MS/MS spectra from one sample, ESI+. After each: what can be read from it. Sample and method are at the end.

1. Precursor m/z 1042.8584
239.2360 (1.2)
240.2406 (0.8)
383.2820 (1.1) = C22H39O5+
401.2888 (2.2)
402.2956 (2.8) = C29H38O+•
403.2943 (1.0)
604.5931 (0.8)
613.5979 (0.8)
622.6051 (1.5)
623.6162 (1.7)
624.6230 (0.9)
640.6201 (2.1)
641.6238 (4.9)
642.6292 (4.5)
847.6755 (2.3)
848.6811 (22.7) = C51H92O9+•
1007.8749 (2.3)
1020.9092 (0.8)
1022.9048 (0.8)
1024.8855 (19.0)
1025.8824 (1.0)
1042.8676 (100.0) = C62H117NNaO9+ (precursor)
Result: Likely the lipid HexCer 56:3;O3 (C62H117NO9, [M+Na]+). Another ion of the same compound would help confirm this. It comes off at 584 s.

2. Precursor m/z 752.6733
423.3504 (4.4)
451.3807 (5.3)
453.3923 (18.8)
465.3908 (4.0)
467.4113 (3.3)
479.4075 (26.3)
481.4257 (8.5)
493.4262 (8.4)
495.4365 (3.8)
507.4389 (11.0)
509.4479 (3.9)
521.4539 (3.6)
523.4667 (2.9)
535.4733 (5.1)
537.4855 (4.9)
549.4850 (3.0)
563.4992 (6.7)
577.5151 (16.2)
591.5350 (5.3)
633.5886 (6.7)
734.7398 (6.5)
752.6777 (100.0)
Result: The ion is C46H90NO6+. A better scan would help confirm this. It comes off at 586 s.

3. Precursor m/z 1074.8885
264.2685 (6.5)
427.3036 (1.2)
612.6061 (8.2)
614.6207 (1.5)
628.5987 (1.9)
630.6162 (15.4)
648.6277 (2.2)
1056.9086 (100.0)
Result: The ion is C63H121NNaO10+. Another ion of the same compound would help confirm this. Some main peaks are unassigned, so the spectrum may be mixed. It comes off at 595 s.

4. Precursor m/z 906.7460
80.0504 (3.9)
561.4880 (12.5) = C36H65O4+
577.5247 (3.0)
591.5212 (2.4) = C37H69NO4+•
591.5449 (1.8)
599.5036 (1.4) = C39H67O4+
605.5079 (2.0)
607.5200 (1.4) = C37H69NO5+•
607.5513 (1.8)
609.4858 (3.7) = C40H65O4+
619.5234 (2.3)
621.4932 (1.5) = C41H65O4+
633.5487 (4.7) = C40H73O5+
635.4855 (1.8)
647.5035 (2.0) = C43H67O4+
824.6747 (13.5) = C52H90NO6+
871.7256 (2.0) = C58H95O5+
889.7142 (4.9)
889.7532 (1.2)
889.8063 (1.5)
889.8356 (1.3)
906.7519 (100.0) = C58H100NO6+ (precursor)
Result: Ion formula probably C58H100NO6+. A better scan would help confirm this. It comes off at 600 s.

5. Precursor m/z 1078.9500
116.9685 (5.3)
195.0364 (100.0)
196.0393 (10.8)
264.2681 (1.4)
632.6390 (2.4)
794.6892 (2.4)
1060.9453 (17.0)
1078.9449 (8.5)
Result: Ion formula probably C66H128NO9+. A better scan would help confirm this. It comes off at 626 s.

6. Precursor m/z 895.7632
239.2391 (1.2) = C16H31O+
247.2441 (0.6) = C18H31+
265.2513 (1.7) = C16H34NaO+
267.2671 (0.8)
313.2728 (1.1) = C19H37O3+
339.2870 (0.7) = C19H40NaO3+
341.3049 (1.3) = C21H41O3+
551.4891 (0.7)
551.5151 (1.4) = C37H68NaO+
577.5152 (10.5) = C35H70NaO4+
579.5289 (9.8)
591.5277 (1.2)
603.6028 (0.7)
605.5471 (11.5) = C37H74NaO4+
606.5397 (0.8)
607.5535 (0.9)
613.5142 (0.7)
625.5220 (1.0) = C39H70NaO4+
712.6147 (0.6)
878.8250 (0.7)
892.8987 (1.4)
895.7718 (100.0) = C56H104NaO6+ (precursor)
Result: C56H104NaO6+; most likely C56H104O6 as [M+Na]+. No structure assigned. Likely class: Glycerolipids. It comes off at 650 s.

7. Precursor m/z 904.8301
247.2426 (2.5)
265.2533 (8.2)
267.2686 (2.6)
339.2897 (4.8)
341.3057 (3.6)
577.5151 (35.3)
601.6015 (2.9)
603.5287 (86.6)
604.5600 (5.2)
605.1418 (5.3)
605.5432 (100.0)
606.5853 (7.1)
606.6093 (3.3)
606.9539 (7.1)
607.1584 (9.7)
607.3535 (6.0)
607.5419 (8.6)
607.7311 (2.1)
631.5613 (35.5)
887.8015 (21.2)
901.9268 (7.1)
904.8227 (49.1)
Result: The ion is C57H110NO6+. A better scan would help confirm this. It comes off at 650 s.

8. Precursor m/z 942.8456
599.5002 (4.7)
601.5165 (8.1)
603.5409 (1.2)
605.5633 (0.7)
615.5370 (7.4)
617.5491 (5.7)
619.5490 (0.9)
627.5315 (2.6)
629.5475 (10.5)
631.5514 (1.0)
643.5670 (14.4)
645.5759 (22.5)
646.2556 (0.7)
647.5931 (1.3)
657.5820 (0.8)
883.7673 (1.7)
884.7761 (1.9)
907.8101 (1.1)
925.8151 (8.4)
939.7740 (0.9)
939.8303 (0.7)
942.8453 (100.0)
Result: The ion is C60H112NO6+. A better scan would help confirm this. It comes off at 651 s.

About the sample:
Source: Mus musculus
Genotype: ob/+ heterozygote
Strain: BTBR
Time: 36 weeks of age
Treatment: high-fat diet (54% kcal lard)
Material: sciatic nerve
Method: QTOF positive mode
Study: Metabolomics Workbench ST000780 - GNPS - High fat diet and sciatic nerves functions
